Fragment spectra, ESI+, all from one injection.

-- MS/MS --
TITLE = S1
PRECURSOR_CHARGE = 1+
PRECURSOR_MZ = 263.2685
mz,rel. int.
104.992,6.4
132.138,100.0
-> Ion formula probably C14H35N2O2+. Eluted at 22.4 min.
Peak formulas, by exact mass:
132.138: C7H18NO+

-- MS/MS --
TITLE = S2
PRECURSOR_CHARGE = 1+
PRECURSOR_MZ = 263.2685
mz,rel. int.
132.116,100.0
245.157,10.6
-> Ion formula probably C14H35N2O2+. This scan alone may not settle the call. Some main peaks are unassigned, so the spectrum may be mixed. Eluted at 22.4 min.

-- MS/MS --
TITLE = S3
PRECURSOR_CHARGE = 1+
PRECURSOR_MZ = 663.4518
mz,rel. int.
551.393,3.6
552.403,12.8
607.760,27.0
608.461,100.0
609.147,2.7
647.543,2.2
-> The ion is C42H64O4P+. This scan alone may not settle the call. Some main peaks are unassigned, so the spectrum may be mixed. Eluted at 22.4 min.

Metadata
Mass spectrometer: LTQ Velos ETD
Run type: blank
Method: LC-MS/MS lipidomics positive mode
Project: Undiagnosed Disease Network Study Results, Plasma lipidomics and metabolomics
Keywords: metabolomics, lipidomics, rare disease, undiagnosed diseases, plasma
